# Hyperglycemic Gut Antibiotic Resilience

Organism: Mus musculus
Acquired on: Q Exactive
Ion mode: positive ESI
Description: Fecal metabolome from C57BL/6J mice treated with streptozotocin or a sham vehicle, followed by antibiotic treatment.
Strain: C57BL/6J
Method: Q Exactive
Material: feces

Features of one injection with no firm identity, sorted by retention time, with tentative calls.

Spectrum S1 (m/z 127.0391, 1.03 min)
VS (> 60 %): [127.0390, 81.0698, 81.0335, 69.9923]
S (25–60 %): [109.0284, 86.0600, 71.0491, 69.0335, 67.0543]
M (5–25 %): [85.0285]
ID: Best ion formula, uncertain: C6H7O3+.
Peak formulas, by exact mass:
- 127.0390 precursor
- 109.0284 C6H5O2+
- 85.0285 C4H5O2+
- 81.0335 C5H5O+
- 71.0491 C4H7O+
- 69.0335 C4H5O+

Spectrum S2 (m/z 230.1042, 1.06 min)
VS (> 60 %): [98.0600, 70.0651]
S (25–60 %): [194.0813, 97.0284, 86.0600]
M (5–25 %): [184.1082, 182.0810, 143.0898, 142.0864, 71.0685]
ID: Fragments with one fitting formula: 142.0864 C7H12NO2+, 98.0600 C5H8NO+, 97.0284 C5H5O2+, 86.0600 C4H8NO+, 70.0651 C4H8N+. Possible markers: 70.0651 (proline immonium).

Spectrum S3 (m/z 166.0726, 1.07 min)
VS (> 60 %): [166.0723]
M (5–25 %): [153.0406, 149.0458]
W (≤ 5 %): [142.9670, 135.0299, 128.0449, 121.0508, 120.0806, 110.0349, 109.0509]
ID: Best ion formula, uncertain: C6H8N5O+. The call may need more than this one scan.
Peak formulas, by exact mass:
- 166.0723 precursor
- 149.0458 C6H5N4O+
- 135.0299 C5H3N4O+
- 121.0508 C5H5N4+
- 110.0349 C4H4N3O+
- 109.0509 C4H5N4+
Chance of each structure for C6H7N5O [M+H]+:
- Cn1c(=O)[nH]c2[nH]cnc2c1=N 0.13
- 1-Methylguanine, Cn1c(N)nc2nc[nH]c2c1=O 0.13
- 2-(methylamino)-1,7-dihydropurin-6-one, CNc1nc2nc[nH]c2c(=O)[nH]1 0.07
- none of these 0.67

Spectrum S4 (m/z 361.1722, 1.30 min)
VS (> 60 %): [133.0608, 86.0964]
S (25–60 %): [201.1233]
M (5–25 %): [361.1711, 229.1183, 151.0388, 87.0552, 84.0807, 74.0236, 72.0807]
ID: Tentatively Leu-Asn-Asp, CC(C)CC(N)C(=O)NC(CC(N)=O)C(=O)NC(CC(=O)O)C(=O)O or a related isomer (C14H24N4O7, [M+H]+).
Peak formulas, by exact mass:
- 361.1711 precursor
- 229.1183 C10H17N2O4+
- 201.1233 C9H17N2O3+
- 151.0388 C8H7O3+
- 133.0608 C4H9N2O3+
- 87.0552 C3H7N2O+
- 86.0964 C5H12N+
- 84.0807 C5H10N+
- 74.0236 C2H4NO2+
- 72.0807 C4H10N+

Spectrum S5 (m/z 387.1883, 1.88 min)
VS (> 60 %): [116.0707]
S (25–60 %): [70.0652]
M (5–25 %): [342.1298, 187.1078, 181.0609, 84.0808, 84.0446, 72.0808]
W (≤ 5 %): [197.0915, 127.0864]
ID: Likely formula C16H26N4O7 ([M+H]+, ion C16H27N4O7+).
Peak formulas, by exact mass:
- 342.1298 C14H20N3O7+
- 197.0915 C9H13N2O3+
- 187.1078 C8H15N2O3+
- 181.0609 C8H9N2O3+
- 127.0864 C6H11N2O+
- 116.0707 C5H10NO2+
- 84.0808 C5H10N+
- 84.0446 C4H6NO+
- 72.0808 C4H10N+
- 70.0652 C4H8N+
Chance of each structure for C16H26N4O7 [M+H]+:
- CC(C)C(NC(=O)C(CC(=O)O)NC(=O)CN)C(=O)N1CCCC1C(=O)O (in silico) 0.14
- none of these 0.86

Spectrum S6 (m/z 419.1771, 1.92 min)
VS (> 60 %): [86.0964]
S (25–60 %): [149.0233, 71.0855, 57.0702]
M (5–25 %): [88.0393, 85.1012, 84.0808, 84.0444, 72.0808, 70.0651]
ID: Likely formula C16H26N4O9 ([M+H]+, ion C16H27N4O9+). Class: Polypeptides.
Peak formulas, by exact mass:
- 149.0233 C8H5O3+
- 88.0393 C3H6NO2+
- 86.0964 C5H12N+
- 85.1012 C6H13+
- 84.0808 C5H10N+
- 84.0444 C4H6NO+
- 72.0808 C4H10N+
- 71.0855 C5H11+
- 70.0651 C4H8N+
- 57.0702 C4H9+

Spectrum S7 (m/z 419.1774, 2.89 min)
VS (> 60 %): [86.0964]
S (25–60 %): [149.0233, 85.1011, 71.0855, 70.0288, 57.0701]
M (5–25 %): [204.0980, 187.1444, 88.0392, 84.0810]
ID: Likely formula C16H26N4O9 ([M+H]+, ion C16H27N4O9+).
Peak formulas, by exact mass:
- 204.0980 C7H14N3O4+
- 187.1444 C9H19N2O2+
- 149.0233 C8H5O3+
- 88.0392 C3H6NO2+
- 86.0964 C5H12N+
- 85.1011 C6H13+
- 84.0810 C5H10N+
- 71.0855 C5H11+
- 70.0288 C3H4NO+
- 57.0701 C4H9+

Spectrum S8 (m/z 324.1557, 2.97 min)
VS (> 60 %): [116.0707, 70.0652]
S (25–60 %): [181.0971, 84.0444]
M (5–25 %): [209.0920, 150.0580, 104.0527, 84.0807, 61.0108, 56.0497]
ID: Likely formula C15H21N3O5 ([M+H]+, ion C15H22N3O5+).
Peak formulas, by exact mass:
- 209.0920 C10H13N2O3+
- 181.0971 C9H13N2O2+
- 116.0707 C5H10NO2+
- 84.0807 C5H10N+
- 84.0444 C4H6NO+
- 70.0652 C4H8N+
- 56.0497 C3H6N+
Chance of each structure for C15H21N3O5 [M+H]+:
- O=C1CCC(C(=O)N2CCCC2C(=O)N2CCCC2C(=O)O)N1 (in silico) 0.17
- none of these 0.83

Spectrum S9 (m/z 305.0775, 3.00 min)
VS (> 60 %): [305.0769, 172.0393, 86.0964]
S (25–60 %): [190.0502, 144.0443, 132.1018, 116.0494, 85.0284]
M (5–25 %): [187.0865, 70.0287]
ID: Likely formula C14H12N2O6 ([M+H]+, ion C14H13N2O6+). Class: Carboxylic acids and derivatives.
Peak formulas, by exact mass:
- 305.0769 precursor
- 190.0502 C10H8NO3+
- 187.0865 C11H11N2O+
- 172.0393 C10H6NO2+
- 144.0443 C9H6NO+
- 116.0494 C8H6N+
- 85.0284 C4H5O2+
- 70.0287 C3H4NO+

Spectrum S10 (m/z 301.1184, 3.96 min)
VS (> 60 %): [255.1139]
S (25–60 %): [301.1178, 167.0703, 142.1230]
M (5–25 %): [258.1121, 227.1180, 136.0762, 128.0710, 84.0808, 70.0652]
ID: Precursor loses HNCO to 258.1121, C2H2O3 to 227.1180. Fragments with one fitting formula: 136.0762 C8H10NO+, 128.0710 C6H10NO2+, 84.0808 C5H10N+, 70.0652 C4H8N+.

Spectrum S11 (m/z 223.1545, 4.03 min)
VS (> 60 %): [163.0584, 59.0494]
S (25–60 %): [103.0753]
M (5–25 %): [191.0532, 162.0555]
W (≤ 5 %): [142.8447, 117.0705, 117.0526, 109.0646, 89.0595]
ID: [M+H]+ of C10H22O5, probably Tetraglyme, COCCOCCOCCOCCOC. Class: Organooxygen compounds.
Peak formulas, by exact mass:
- 103.0753 C5H11O2+ (piece *CCOCCOC)
- 59.0494 C3H7O+
Chance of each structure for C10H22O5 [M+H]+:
- Tetraglyme, COCCOCCOCCOCCOC 0.73
- none of these 0.27

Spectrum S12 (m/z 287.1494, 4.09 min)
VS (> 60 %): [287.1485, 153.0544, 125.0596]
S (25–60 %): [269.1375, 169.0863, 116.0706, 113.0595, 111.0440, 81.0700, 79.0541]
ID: Precursor loses H2O to 269.1375. Fragments with one fitting formula: 169.0863 C9H13O3+, 153.0544 C8H9O3+, 125.0596 C7H9O2+, 116.0706 C5H10NO2+, 113.0595 C6H9O2+, 111.0440 C6H7O2+, 81.0700 C6H9+, 79.0541 C6H7+.

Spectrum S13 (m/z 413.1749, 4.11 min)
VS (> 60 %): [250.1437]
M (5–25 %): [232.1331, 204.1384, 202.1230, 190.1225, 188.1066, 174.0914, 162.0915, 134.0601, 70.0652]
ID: Fragments with one fitting formula: 70.0652 C4H8N+. Ranked ion formulas (unconfirmed): C19H29N2O6S+ (score 0.26, explains 97%).

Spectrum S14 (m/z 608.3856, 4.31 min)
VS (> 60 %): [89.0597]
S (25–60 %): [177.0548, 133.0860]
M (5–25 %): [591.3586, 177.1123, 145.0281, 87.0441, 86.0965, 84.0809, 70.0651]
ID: [M+NH4]+ of C26H54O14, probably HO-PEG13-OH, OCCOCCOCCOCCOCCOCCOCCOCCOCCOCCOCCOCCOCCO. Class: Organooxygen compounds.
Peak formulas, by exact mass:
- 591.3586 C26H55O14+
- 177.1123 C8H17O4+ (piece *CCOCCOCCOCCO)
- 177.0548 C10H9O3+
- 145.0281 C9H5O2+
- 133.0860 C6H13O3+ (piece *CCOCCOCCO)
- 89.0597 C4H9O2+ (piece *CCOCCO)
- 87.0441 C4H7O2+
Chance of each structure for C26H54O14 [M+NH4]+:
- HO-PEG13-OH, OCCOCCOCCOCCOCCOCCOCCOCCOCCOCCOCCOCCOCCO 0.82
- none of these 0.18

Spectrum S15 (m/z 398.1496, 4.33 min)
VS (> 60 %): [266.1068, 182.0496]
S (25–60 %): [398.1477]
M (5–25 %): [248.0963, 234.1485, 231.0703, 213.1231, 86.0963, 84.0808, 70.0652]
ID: Tentatively 2-Methylthioribosyl-trans-zeatin, CSc1nc(NCC=C(C)CO)c2ncn(C3OC(CO)C(O)C3O)c2n1 (C16H23N5O5S, [M+H]+).
Peak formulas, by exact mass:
- 398.1477 precursor
- 266.1068 C11H16N5OS+
- 248.0963 C11H14N5S+
- 234.1485 C14H20NO2+
- 231.0703 C11H11N4S+
- 213.1231 C10H17N2O3+
- 182.0496 C6H8N5S+
- 86.0963 C5H12N+
- 84.0808 C5H10N+
- 70.0652 C4H8N+
Chance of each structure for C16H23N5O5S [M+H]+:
- 2-Methylthioribosyl-trans-zeatin, CSc1nc(NCC=C(C)CO)c2ncn(C3OC(CO)C(O)C3O)c2n1 0.64
- none of these 0.36

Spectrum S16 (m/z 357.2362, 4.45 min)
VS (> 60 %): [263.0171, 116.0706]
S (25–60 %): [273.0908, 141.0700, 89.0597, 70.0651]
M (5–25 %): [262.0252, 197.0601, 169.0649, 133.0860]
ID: Fragments with one fitting formula: 141.0700 C11H9+, 133.0860 C6H13O3+, 116.0706 C5H10NO2+, 89.0597 C4H9O2+, 70.0651 C4H8N+. Possible markers: 133.0860 (polyethylene glycol unit), 89.0597 (polyethylene glycol unit), 70.0651 (proline immonium).

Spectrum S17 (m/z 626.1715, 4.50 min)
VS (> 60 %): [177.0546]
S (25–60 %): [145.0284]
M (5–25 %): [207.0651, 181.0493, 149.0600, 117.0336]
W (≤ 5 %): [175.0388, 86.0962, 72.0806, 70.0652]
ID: Likely formula C27H28O16 ([M+NH4]+, ion C27H32NO16+).
Peak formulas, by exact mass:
- 207.0651 C11H11O4+
- 181.0493 C9H9O4+
- 177.0546 C10H9O3+
- 149.0600 C9H9O2+
- 145.0284 C9H5O2+
- 117.0336 C8H5O+

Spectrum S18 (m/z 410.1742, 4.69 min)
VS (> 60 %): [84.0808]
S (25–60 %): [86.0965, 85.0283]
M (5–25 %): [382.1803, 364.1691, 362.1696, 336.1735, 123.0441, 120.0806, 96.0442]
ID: Precursor loses CH2O2 to 364.1691, CH4S to 362.1696, C2H2O3 to 336.1735. Ranked ion formulas (unconfirmed): C19H28N3O5S+ (score 0.60, explains 97%). The first would be C19H27N3O5S as [M+H]+. Under C19H28N3O5S+: fragment formulas: 382.1803 C18H28N3O4S+, 364.1691 C18H26N3O3S+, 362.1696 C18H24N3O5+, 336.1735 C17H26N3O2S+, 123.0441 C7H7O2+, 120.0806 C8H10N+, 96.0442 C5H6NO+, 86.0965 C5H12N+, 85.0283 C4H5O2+, 84.0808 C5H10N+.

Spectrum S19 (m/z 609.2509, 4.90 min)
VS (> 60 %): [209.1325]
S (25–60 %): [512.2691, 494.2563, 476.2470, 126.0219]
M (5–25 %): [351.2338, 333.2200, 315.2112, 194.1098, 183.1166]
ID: Best ion formula, uncertain: C26H45N2O10S2+. Class: Steroids and steroid derivatives.
Peak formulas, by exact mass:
- 512.2691 C26H42NO7S+
- 183.1166 C14H15+
- 126.0219 C2H8NO3S+
Chance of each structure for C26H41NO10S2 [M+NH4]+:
- CC(CCC(=O)NCCS(=O)(=O)O)C1CCC2C3C(=O)CC4CC(=O)CCC4(C)C3CC(OS(=O)(=O)O)C12C (in silico) 0.11
- CC(CCC(=O)NCCS(=O)(=O)O)C1CCC2C3C(OS(=O)(=O)O)CC4=CC(=O)CCC4(C)C3CC(O)C12C (in silico) 0.04
- none of these 0.85

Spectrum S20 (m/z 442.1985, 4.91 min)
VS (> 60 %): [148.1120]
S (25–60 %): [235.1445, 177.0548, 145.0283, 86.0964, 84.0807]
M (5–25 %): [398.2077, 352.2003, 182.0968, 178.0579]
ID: Precursor loses CO2 to 398.2077. Ranked ion formulas (unconfirmed): C23H28N3O6+ (score 0.60, explains 97%). The first would be C23H27N3O6 as [M+H]+. Under C23H28N3O6+: assigned ions: 398.2077 C22H28N3O4+, 235.1445 C13H19N2O2+, 182.0968 C13H12N+, 177.0548 C10H9O3+, 148.1120 C10H14N+, 145.0283 C9H5O2+, 86.0964 C5H12N+, 84.0807 C5H10N+.

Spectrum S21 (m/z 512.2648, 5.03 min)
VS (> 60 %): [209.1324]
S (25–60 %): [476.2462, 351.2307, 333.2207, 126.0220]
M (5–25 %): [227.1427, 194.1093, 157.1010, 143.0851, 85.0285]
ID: Fragments with one fitting formula: 157.1010 C12H13+, 143.0851 C11H11+, 85.0285 C4H5O2+.

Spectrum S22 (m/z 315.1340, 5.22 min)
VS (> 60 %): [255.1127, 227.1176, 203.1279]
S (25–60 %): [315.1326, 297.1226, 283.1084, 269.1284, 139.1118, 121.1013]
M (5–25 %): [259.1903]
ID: Likely formula C17H18N2O4 ([M+H]+, ion C17H19N2O4+).
Peak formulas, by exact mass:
- 315.1326 precursor
- 297.1226 C17H17N2O3+
- 283.1084 C16H15N2O3+
- 269.1284 C16H17N2O2+
- 255.1127 C15H15N2O2+
- 227.1176 C14H15N2O+
- 139.1118 C9H15O+
- 121.1013 C9H13+

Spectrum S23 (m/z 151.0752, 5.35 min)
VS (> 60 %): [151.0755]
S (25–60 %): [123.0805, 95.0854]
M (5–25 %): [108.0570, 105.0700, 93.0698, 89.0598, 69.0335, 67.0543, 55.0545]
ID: Likely formula C9H10O2 ([M+H]+, ion C9H11O2+).
Peak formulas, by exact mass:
- 151.0755 precursor
- 123.0805 C8H11O+
- 108.0570 C7H8O+•
- 105.0700 C8H9+
- 95.0854 C7H11+
- 93.0698 C7H9+
- 69.0335 C4H5O+
- 67.0543 C5H7+
- 55.0545 C4H7+
Chance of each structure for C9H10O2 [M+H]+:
- 2-Ethyl-4-(2-furanyl)-2-propenal, CCC(C=O)=Cc1ccco1 0.12
- 2-methyl-3-(3-methylfuran-2-yl)prop-2-enal, CC(C=O)=Cc1occc1C 0.06
- none of these 0.82

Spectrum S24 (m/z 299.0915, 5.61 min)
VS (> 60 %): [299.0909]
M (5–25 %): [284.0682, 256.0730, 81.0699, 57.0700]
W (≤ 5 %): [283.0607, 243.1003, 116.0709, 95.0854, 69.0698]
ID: Tentatively Alfalone, COc1ccc(-c2coc3cc(OC)c(O)cc3c2=O)cc1 or a related isomer (C17H14O5, [M+H]+). Class: Isoflavonoids.
Peak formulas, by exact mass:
- 299.0909 precursor
- 284.0682 C16H12O5+•
- 283.0607 C16H11O5+
- 256.0730 C15H12O4+•
- 81.0699 C6H9+
- 69.0698 C5H9+
Chance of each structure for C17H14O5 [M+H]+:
- Afrormosin, COc1ccc(-c2coc3cc(O)c(OC)cc3c2=O)cc1 0.30
- Alfalone, COc1ccc(-c2coc3cc(OC)c(O)cc3c2=O)cc1 0.10
- 8-O-methylretusin, COc1ccc(-c2coc3c(OC)c(O)ccc3c2=O)cc1 0.08
- COc1ccc(-c2coc3cc(OC)cc(O)c3c2=O)cc1 0.06
- none of these 0.46

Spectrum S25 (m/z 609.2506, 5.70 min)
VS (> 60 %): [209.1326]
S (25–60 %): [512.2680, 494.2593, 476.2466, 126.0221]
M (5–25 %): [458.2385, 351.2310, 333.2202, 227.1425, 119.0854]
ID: Best ion formula, uncertain: C26H45N2O10S2+. Class: Steroids and steroid derivatives.
Peak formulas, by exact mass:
- 512.2680 C26H42NO7S+
- 494.2593 C23H44NO6S2+
- 227.1425 C16H19O+
- 126.0221 C2H8NO3S+
- 119.0854 C9H11+
Chance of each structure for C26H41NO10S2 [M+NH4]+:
- CC(CCC(=O)NCCS(=O)(=O)O)C1CCC2C3C(=O)CC4CC(=O)CCC4(C)C3CC(OS(=O)(=O)O)C12C (in silico) 0.11
- CC(CCC(=O)NCCS(=O)(=O)O)C1CCC2C3C(OS(=O)(=O)O)CC4=CC(=O)CCC4(C)C3CC(O)C12C (in silico) 0.04
- none of these 0.85

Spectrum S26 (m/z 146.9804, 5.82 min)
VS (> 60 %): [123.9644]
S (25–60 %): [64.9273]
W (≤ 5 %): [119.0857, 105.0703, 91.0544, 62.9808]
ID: Likely inorganic or metal-containing ion.

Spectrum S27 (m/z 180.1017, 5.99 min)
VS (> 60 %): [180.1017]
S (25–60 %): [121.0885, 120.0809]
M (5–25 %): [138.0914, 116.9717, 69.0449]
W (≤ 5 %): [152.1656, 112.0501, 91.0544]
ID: Best ion formula, uncertain: C10H14NO2+. Class: Pyridines and derivatives. This scan alone may not settle the call.
Peak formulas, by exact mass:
- 180.1017 precursor
- 138.0914 C8H12NO+
- 121.0885 C8H11N+•
- 120.0809 C8H10N+
- 91.0544 C7H7+

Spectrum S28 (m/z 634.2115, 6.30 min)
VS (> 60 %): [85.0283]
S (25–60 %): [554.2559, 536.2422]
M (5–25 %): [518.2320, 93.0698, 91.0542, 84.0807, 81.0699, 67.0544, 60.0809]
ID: Tentatively 3-Sulfocholyltaurine, CC(CCC(=O)NCCS(=O)(=O)O)C1CCC2C3C(O)CC4CC(OS(=O)(=O)O)CCC4(C)C3CC(O)C12C or a related isomer (C26H45NO10S2, [M+K]+). This ion alone may not settle the call.
Peak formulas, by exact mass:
- 554.2559 C26H45KNO7S+
- 93.0698 C7H9+
- 91.0542 C7H7+
- 85.0283 C4H5O2+
- 84.0807 C5H10N+
- 81.0699 C6H9+
- 67.0544 C5H7+
- 60.0809 C3H10N+

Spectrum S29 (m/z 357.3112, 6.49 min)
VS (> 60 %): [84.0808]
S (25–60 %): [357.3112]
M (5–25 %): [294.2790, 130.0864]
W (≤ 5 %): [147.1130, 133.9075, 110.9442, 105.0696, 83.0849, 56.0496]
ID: Likely formula C20H40N2O3 ([M+H]+, ion C20H41N2O3+).
Peak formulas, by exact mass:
- 357.3112 precursor
- 294.2790 C19H36NO+
- 130.0864 C6H12NO2+
- 84.0808 C5H10N+
Chance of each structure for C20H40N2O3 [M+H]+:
- N6-myristoyl lysine, CCCCCCCCCCCCCC(=O)NCCCCC(N)C(=O)O 0.13
- Lys-C14:0, CCCCCCCCCCCCCC(=O)NC(CCCCN)C(=O)O 0.13
- none of these 0.74

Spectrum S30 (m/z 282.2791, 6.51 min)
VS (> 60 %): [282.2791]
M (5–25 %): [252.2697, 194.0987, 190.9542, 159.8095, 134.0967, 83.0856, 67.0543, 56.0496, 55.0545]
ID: Composition C18H36NO+; not identified further.
